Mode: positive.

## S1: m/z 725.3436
69.0698 = 0.06 <C5H9+>
70.0652 = 0.58 <C4H8N+>
88.0395 = 0.06 <C3H6NO2+>
99.0555 = 0.08 <C4H7N2O+>
128.1434 = 1.00 <C8H18N+>
168.1382 = 0.17 <C10H18NO+>
170.0810 = 0.30 <C8H12NO3+>
180.0687 = 0.23 <C6H14NO3S+>
228.0867 = 0.28 <C10H14NO5+>
251.1028 = 0.10 <C12H15N2O4+>
256.0818 = 0.20 <C11H14NO6+>
279.1336 = 0.16 <C14H19N2O4+>
285.1080 = 0.07 <C12H17N2O6+>
295.1290 = 0.10 <C14H19N2O5+>
313.1401 = 0.07 <C14H21N2O6+>
343.1322 = 0.27
353.1346 = 0.17
377.1376 = 0.18
417.1322 = 0.29 <C17H25N2O8S+>
510.2642 = 0.08
661.3448 = 0.13
725.3426 = 0.73 <C34H53N4O11S+ (precursor)>
Call: Tentative composition C34H53N4O11S+. tR 227 s.

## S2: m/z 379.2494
58.0415 = 0.03
73.0284 = 0.11 <C3H5O2+>
73.0648 = 0.02
80.0545 = 0.15
87.0442 = 0.09 <C4H7O2+>
89.0598 = 1.00
102.0679 = 0.16
107.0703 = 0.02
111.0731 = 0.02
124.0807 = 0.10
131.0703 = 0.03
133.0858 = 0.65
146.0937 = 0.04
155.0990 = 0.09
164.1041 = 0.03
177.1120 = 0.29
199.1250 = 0.11
221.1385 = 0.13
243.1518 = 0.04
265.1649 = 0.02
283.1751 = 0.02
362.2222 = 0.12
Call: Tentative composition C22H35O5+. tR 228 s.

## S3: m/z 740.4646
73.0283 = 0.01
73.0649 = 0.02
87.0442 = 0.17 <C4H7O2+>
89.0598 = 1.00 <C4H9O2+ from *CCOCCO>
107.0704 = 0.02
117.0911 = 0.02
131.0703 = 0.05 <C6H11O3+>
133.0858 = 0.61 <C6H13O3+ from *CCOCCOCCO>
175.0966 = 0.03
177.1119 = 0.21 <C8H17O4+ from *CCOCCOCCOCCO>
219.1227 = 0.01
221.1387 = 0.04
283.1766 = 0.01
723.4364 = 0.05 <C32H67O17+>
740.4657 = 0.02 <C32H70NO17+ (precursor)>
Call: Likely HO-PEG16-OH, OCCOCCOCCOCCOCCOCCOCCOCCOCCOCCOCCOCCOCCOCCOCCOCCO (C32H66O17, [M+NH4]+). Likely class: Organooxygen compounds. tR 228 s.
Candidates for C32H66O17 [M+NH4]+, with the chance of each: 84% HO-PEG16-OH, OCCOCCOCCOCCOCCOCCOCCOCCOCCOCCOCCOCCOCCOCCOCCOCCO | 16% not listed

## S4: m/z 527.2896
70.0652 = 0.82 <C4H8N+>
87.0554 = 0.19 <C3H7N2O+>
88.0394 = 0.14 <C3H6NO2+>
115.0867 = 0.22 <C5H11N2O+>
116.0708 = 0.06 <C5H10NO2+>
128.1433 = 1.00 <C8H18N+>
136.0755 = 0.14 <C8H10NO+>
140.1432 = 0.08 <C9H18N+>
158.1540 = 0.05 <C9H20NO+>
168.1381 = 0.18 <C10H18NO+>
179.0847 = 0.50 <C6H15N2O2S+>
180.0686 = 0.62 <C6H14NO3S+>
194.0809 = 0.06 <C10H12NO3+>
244.0966 = 0.07
303.2066 = 0.08 <C18H27N2O2+>
331.2018 = 0.11 <C19H27N2O3+>
343.1320 = 0.12 <C15H23N2O5S+>
349.2121 = 0.07 <C19H29N2O4+>
446.2641 = 0.10 <C24H36N3O5+>
482.2675 = 0.06 <C24H40N3O5S+>
510.2623 = 0.32 <C25H40N3O6S+>
527.2900 = 0.34 <C25H43N4O6S+ (precursor)>
Call: Tentative composition C25H43N4O6S+. tR 228 s.

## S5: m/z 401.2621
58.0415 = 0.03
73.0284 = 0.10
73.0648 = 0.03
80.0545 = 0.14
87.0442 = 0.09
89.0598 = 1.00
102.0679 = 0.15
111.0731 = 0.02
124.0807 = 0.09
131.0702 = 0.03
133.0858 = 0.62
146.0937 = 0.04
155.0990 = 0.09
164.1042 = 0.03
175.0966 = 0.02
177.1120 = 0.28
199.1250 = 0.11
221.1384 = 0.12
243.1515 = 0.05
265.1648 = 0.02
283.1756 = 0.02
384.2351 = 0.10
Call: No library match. No confident formula. Neutral losses: NH3 to 384.2351. Fragments with one fitting formula: 89.0598 C4H9O2+, 87.0442 C4H7O2+, 73.0284 C3H5O2+. Often a marker: 89.0598 (polyethylene glycol unit); isomers are possible. tR 231 s.

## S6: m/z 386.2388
59.0494 = 0.21 <C3H7O+>
73.0284 = 0.12 <C3H5O2+>
74.0965 = 0.09
80.0545 = 0.17
87.0442 = 0.33 <C4H7O2+>
89.0599 = 1.00 <C4H9O2+>
102.0680 = 0.17
103.0393 = 0.76 <C4H7O3+>
103.0757 = 0.18 <C5H11O2+>
113.0600 = 0.07 <C6H9O2+>
124.0807 = 0.11
130.1590 = 0.12
131.0703 = 0.07 <C6H11O3+>
133.0859 = 0.66 <C6H13O3+>
146.0940 = 0.05
147.0651 = 0.06 <C6H11O4+>
155.0988 = 0.11
177.1121 = 0.38 <C8H17O4+>
199.1254 = 0.12
221.1384 = 0.19 <C10H21O5+>
243.1524 = 0.07
369.2495 = 0.06
Call: Ion C16H36NO9+, likely [M+NH4]+ of C16H32O9; structure open. tR 232 s.
Candidates for C16H32O9 [M+NH4]+, with the chance of each: 10% CCOC(=O)COCCOCCOCCOCCOCCOCCO | 90% not listed

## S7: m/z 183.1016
72.9372 = 0.07
81.0700 = 0.04 <C6H9+>
85.0285 = 0.09 <C4H5O2+>
90.9479 = 0.05
93.0701 = 0.04 <C7H9+>
95.0858 = 0.33 <C7H11+>
97.0651 = 0.04
107.0858 = 0.04 <C8H11+>
109.0650 = 0.04 <C7H9O+>
109.1014 = 0.07 <C8H13+>
113.9638 = 0.39
119.0856 = 0.12 <C9H11+>
121.1013 = 0.12 <C9H13+>
123.0805 = 1.00 <C8H11O+>
125.0597 = 0.23 <C7H9O2+>
131.9742 = 0.17
137.0960 = 0.15 <C9H13O+>
141.9586 = 0.11
147.0805 = 0.16 <C10H11O+>
159.9691 = 0.14
165.0909 = 0.37 <C10H13O2+>
183.1015 = 0.10 <C10H15O3+ (precursor)>
Call: Ion C10H15O3+, likely [M+H]+ of C10H14O3; structure open. tR 233 s.

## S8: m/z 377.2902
69.0699 = 0.16 <C5H9+>
79.0543 = 0.18 <C6H7+>
81.0700 = 0.42 <C6H9+>
85.0649 = 0.48 <C5H9O+>
93.0701 = 0.30 <C7H9+>
95.0494 = 0.17 <C6H7O+>
95.0858 = 0.30 <C7H11+>
97.0651 = 1.00 <C6H9O+>
105.0701 = 0.20 <C8H9+>
107.0858 = 0.41 <C8H11+>
109.0650 = 0.21 <C7H9O+>
109.1014 = 0.23 <C8H13+>
111.0806 = 0.17 <C7H11O+>
119.0857 = 0.20 <C9H11+>
121.1014 = 0.30 <C9H13+>
133.1011 = 0.23 <C10H13+>
135.1168 = 0.16 <C10H15+>
147.1170 = 0.20 <C11H15+>
193.1222 = 0.42 <C12H17O2+>
211.1328 = 0.96
237.1853 = 0.22
275.2008 = 0.16 <C18H27O2+>
Call: Tentative composition C20H41O6+. tR 234 s.

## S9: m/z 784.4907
59.0493 = 0.06 <C3H7O+>
70.0651 = 0.05
73.0283 = 0.05 <C3H5O2+>
87.0443 = 0.42 <C4H7O2+>
89.0599 = 1.00 <C4H9O2+ from *CCOCCO>
103.0395 = 0.18 <C4H7O3+>
103.0753 = 0.06 <C5H11O2+>
107.8478 = 0.04
131.0707 = 0.08 <C6H11O3+>
133.0860 = 0.62 <C6H13O3+ from *CCOCCOCCO>
147.1010 = 0.06 <C7H15O3+>
177.1120 = 0.23 <C8H17O4+ from *CCOCCOCCOCCO>
257.1268 = 0.06
303.1342 = 0.08
606.6699 = 0.05
611.3642 = 0.05
756.9626 = 0.06
Call: Likely HO-PEG17-OH, OCCOCCOCCOCCOCCOCCOCCOCCOCCOCCOCCOCCOCCOCCOCCOCCOCCO (C34H70O18, [M+NH4]+). Likely class: Organooxygen compounds. tR 234 s.
Candidates for C34H70O18 [M+NH4]+, with the chance of each: 84% HO-PEG17-OH, OCCOCCOCCOCCOCCOCCOCCOCCOCCOCCOCCOCCOCCOCCOCCOCCOCCO | 16% not listed

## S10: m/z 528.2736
69.0699 = 0.03
70.0651 = 0.12 <C4H8N+>
88.0395 = 0.50 <C3H6NO2+>
116.0708 = 0.09 <C5H10NO2+>
128.1434 = 0.75 <C8H18N+>
136.0756 = 0.05 <C8H10NO+>
149.0267 = 0.03
180.0688 = 1.00 <C6H14NO3S+>
194.0810 = 0.06 <C10H12NO3+>
321.2180 = 0.02
337.1384 = 0.01
349.2129 = 0.01
367.2235 = 0.01
464.2750 = 0.02
528.2732 = 0.29 <C25H42N3O7S+ (precursor)>
Call: Tentative composition C25H42N3O7S+. tR 234 s.

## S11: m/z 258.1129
85.0649 = 0.02
97.0650 = 0.03
111.0443 = 0.02
113.0600 = 1.00 <C6H9O2+>
135.0804 = 0.02
149.0961 = 0.02
162.0550 = 0.05 <C9H8NO2+>
177.0910 = 0.05 <C11H13O2+>
181.0865 = 0.01
188.0698 = 0.01
195.1015 = 0.02
202.0860 = 0.02
202.1225 = 0.04
205.0859 = 0.06 <C12H13O3+>
205.1218 = 0.02
223.0968 = 0.15
223.1305 = 0.02
230.1179 = 0.09 <C14H16NO2+>
241.1073 = 0.13
241.1425 = 0.02
258.1116 = 0.48 <C15H16NO3+ (precursor)>
Call: Tentative composition C15H16NO3+. This ion alone may not settle the call. tR 236 s.

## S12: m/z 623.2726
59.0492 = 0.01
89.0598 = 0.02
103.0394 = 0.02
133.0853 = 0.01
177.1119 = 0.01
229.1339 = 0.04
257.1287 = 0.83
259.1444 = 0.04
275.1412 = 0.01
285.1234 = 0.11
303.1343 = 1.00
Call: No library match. Ranked ion formulas (unconfirmed): C35H38F3N2O5+ (score 0.44, explains 100%). tR 237 s.

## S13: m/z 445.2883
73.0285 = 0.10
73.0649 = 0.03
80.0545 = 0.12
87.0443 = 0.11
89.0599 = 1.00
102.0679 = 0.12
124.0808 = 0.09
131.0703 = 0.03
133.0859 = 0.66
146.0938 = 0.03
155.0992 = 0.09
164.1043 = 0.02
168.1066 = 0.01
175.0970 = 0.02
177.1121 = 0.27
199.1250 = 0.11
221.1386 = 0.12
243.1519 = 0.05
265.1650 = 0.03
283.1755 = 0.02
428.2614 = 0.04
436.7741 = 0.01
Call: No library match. No confident formula. Fragments with one fitting formula: 89.0599 C4H9O2+, 87.0443 C4H7O2+, 73.0285 C3H5O2+. Often a marker: 89.0599 (polyethylene glycol unit); isomers are possible. tR 238 s.

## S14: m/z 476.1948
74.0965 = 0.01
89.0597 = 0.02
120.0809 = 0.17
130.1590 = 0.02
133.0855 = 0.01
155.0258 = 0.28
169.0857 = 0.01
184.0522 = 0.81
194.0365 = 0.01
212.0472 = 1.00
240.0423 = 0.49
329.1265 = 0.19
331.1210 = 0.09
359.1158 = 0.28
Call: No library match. Ranked ion formulas (unconfirmed): C23H31N3O6P+ (score 0.27, explains 100%). Fragments with one fitting formula: 120.0809 C8H10N+. Often a marker: 120.0809 (phenylalanine immonium); isomers are possible. tR 238 s.

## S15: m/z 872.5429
73.0285 = 0.02
73.0648 = 0.02
87.0443 = 0.23 <C4H7O2+>
89.0599 = 1.00 <C4H9O2+ from *CCOCCO>
107.0706 = 0.02
113.0601 = 0.01
117.0912 = 0.03
130.0861 = 0.01
131.0701 = 0.06 <C6H11O3+>
133.0859 = 0.64 <C6H13O3+ from *CCOCCOCCO>
175.0967 = 0.04
177.1122 = 0.20 <C8H17O4+ from *CCOCCOCCOCCO>
219.1232 = 0.02
221.1389 = 0.03
283.1765 = 0.02
855.5187 = 0.03
872.5356 = 0.02 <C38H82NO20+ (precursor)>
Call: Likely OCCOCCOCCOCCOCCOCCOCCOCCOCCOCCOCCOCCOCCOCCOCCOCCOCCOCCOCCO (C38H78O20, [M+NH4]+). Likely class: Organooxygen compounds. tR 238 s.
Candidates for C38H78O20 [M+NH4]+, with the chance of each: 73% OCCOCCOCCOCCOCCOCCOCCOCCOCCOCCOCCOCCOCCOCCOCCOCCOCCOCCOCCO | 27% not listed

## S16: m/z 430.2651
73.0285 = 0.13 <C3H5O2+>
73.0649 = 0.04 <C4H9O+>
74.0965 = 0.12
80.0546 = 0.11
87.0443 = 0.38 <C4H7O2+>
89.0599 = 1.00 <C4H9O2+>
102.0681 = 0.12
103.0393 = 0.80 <C4H7O3+>
103.0757 = 0.14 <C5H11O2+>
113.0601 = 0.05 <C6H9O2+>
124.0809 = 0.10
130.1591 = 0.36
131.0703 = 0.11 <C6H11O3+>
133.0860 = 0.66 <C6H13O3+>
146.0942 = 0.05
147.0653 = 0.07 <C6H11O4+>
155.0987 = 0.09
175.0968 = 0.05 <C8H15O4+>
177.1121 = 0.31 <C8H17O4+>
199.1248 = 0.12
221.1385 = 0.17 <C10H21O5+>
243.1521 = 0.06
Call: Tentative composition C18H40NO10+. tR 239 s.

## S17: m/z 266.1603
55.0545 = 0.13 <C4H7+>
57.0338 = 0.52 <C3H5O+>
59.0494 = 0.81 <C3H7O+>
61.0286 = 0.13 <C2H5O2+>
71.0492 = 0.50 <C4H7O+>
85.0649 = 0.15 <C5H9O+>
97.0651 = 0.42 <C6H9O+>
99.0444 = 0.47 <C5H7O2+>
101.0601 = 1.00 <C5H9O2+>
113.0600 = 0.35 <C6H9O2+>
115.0756 = 0.18 <C6H11O2+>
121.1014 = 0.11 <C9H13+>
123.0807 = 0.37 <C8H11O+>
131.0703 = 0.25 <C6H11O3+>
152.0700 = 0.14 <C8H10NO2+>
166.0856 = 0.11 <C9H12NO2+>
182.0496 = 0.29
183.1129 = 0.10
204.1013 = 0.11
231.1233 = 0.09 <C11H19O5+>
248.0938 = 0.14
248.1285 = 0.14
Call: Ion C11H24NO6+, likely [M+NH4]+ of C11H20O6; structure open. tR 239 s.

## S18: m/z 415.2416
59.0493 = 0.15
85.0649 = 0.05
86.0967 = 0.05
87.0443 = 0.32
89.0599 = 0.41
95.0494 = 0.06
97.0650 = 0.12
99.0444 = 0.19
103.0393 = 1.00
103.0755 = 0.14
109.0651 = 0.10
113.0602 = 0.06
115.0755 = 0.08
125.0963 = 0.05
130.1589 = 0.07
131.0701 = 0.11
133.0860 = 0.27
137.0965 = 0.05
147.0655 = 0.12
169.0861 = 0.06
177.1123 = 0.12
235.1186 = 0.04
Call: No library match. No confident formula. Fragments with one fitting formula: 137.0965 C9H13O+, 133.0860 C6H13O3+, 130.1589 C8H20N+, 125.0963 C8H13O+, 115.0755 C6H11O2+, 113.0602 C6H9O2+, 109.0651 C7H9O+, 103.0755 C5H11O2+, 103.0393 C4H7O3+, 99.0444 C5H7O2+, 97.0650 C6H9O+, 95.0494 C6H7O+, 89.0599 C4H9O2+, 87.0443 C4H7O2+, 86.0967 C5H12N+, 59.0493 C3H7O+. Often a marker: 133.0860 (polyethylene glycol unit), 89.0599 (polyethylene glycol unit); isomers are possible. tR 240 s.

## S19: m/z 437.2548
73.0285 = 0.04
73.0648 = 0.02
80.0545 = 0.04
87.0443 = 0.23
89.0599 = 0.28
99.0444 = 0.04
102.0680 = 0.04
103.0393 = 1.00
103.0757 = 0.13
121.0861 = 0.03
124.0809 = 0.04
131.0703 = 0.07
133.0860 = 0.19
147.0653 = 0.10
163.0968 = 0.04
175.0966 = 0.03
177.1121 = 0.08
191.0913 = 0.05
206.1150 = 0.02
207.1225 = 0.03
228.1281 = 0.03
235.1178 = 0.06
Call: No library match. Ranked ion formulas (unconfirmed): C24H37O7+ (score 0.73, explains 91%). Assuming C24H37O7+: fragments: 235.1178 C10H19O6+, 191.0913 C8H15O5+, 147.0653 C6H11O4+, 131.0703 C6H11O3+, 103.0757 C5H11O2+, 103.0393 C4H7O3+, 99.0444 C5H7O2+, 87.0443 C4H7O2+. tR 241 s.

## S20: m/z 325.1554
81.0700 = 0.08 <C6H9+>
93.0701 = 0.06 <C7H9+>
95.0858 = 0.08 <C7H11+>
97.0651 = 0.09 <C6H9O+>
107.0495 = 0.38 <C7H7O+>
107.0857 = 0.07 <C8H11+>
109.0651 = 0.08 <C7H9O+>
120.0809 = 0.37 <C8H10N+>
123.0806 = 0.08 <C8H11O+>
125.0962 = 0.07 <C8H13O+>
127.0503 = 0.17 <C5H7N2O2+>
128.0580 = 0.11
147.0443 = 0.06 <C9H7O2+>
149.0837 = 0.08
150.0914 = 0.79 <C9H12NO+>
178.0862 = 0.07 <C10H12NO2+>
219.1133 = 0.38 <C12H15N2O2+>
238.1230 = 0.06 <C16H16NO+>
289.1794 = 0.12
297.1601 = 0.28 <C18H21N2O2+>
307.1907 = 0.08
325.1558 = 1.00 <C19H21N2O3+ (precursor)>
Call: Likely Cyclo(Phenylalanyl-N-methyltyrosyl), CN1C(=O)C(Cc2ccccc2)NC(=O)C1Cc1ccc(O)cc1 or a close isomer (C19H20N2O3, [M+H]+). Likely class: Carboxylic acids and derivatives. tR 242 s.
Candidates for C19H20N2O3 [M+H]+, with the chance of each: 70% Cyclo(Phenylalanyl-N-methyltyrosyl), CN1C(=O)C(Cc2ccccc2)NC(=O)C1Cc1ccc(O)cc1 | 30% not listed

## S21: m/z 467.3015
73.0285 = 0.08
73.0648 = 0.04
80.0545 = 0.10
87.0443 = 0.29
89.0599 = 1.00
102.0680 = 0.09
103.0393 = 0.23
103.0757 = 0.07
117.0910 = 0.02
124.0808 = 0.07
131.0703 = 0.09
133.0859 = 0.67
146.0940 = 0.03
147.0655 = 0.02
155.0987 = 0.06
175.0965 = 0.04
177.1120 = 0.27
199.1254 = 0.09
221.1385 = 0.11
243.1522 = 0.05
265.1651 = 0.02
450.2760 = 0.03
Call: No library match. Ranked ion formulas (unconfirmed): C26H43O7+ (score 0.80, explains 79%). Assuming C26H43O7+: peaks explained: 175.0965 C8H15O4+, 131.0703 C6H11O3+, 103.0757 C5H11O2+, 103.0393 C4H7O3+, 87.0443 C4H7O2+, 73.0285 C3H5O2+. tR 242 s.

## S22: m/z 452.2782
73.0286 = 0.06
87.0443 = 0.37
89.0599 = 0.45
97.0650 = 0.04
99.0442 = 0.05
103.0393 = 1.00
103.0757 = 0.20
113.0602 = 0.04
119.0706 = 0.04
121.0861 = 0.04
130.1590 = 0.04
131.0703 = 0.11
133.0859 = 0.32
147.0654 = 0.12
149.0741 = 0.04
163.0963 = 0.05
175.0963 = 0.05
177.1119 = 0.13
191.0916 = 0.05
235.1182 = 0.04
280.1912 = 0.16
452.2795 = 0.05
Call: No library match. No confident formula. Fragments with one fitting formula: 131.0703 C6H11O3+, 103.0757 C5H11O2+, 103.0393 C4H7O3+, 99.0442 C5H7O2+, 89.0599 C4H9O2+, 87.0443 C4H7O2+, 73.0286 C3H5O2+. Often a marker: 89.0599 (polyethylene glycol unit); isomers are possible. tR 243 s.

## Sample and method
Source given for the study: Cyanobacteria
Mass spectrometer: Q Exactive
Study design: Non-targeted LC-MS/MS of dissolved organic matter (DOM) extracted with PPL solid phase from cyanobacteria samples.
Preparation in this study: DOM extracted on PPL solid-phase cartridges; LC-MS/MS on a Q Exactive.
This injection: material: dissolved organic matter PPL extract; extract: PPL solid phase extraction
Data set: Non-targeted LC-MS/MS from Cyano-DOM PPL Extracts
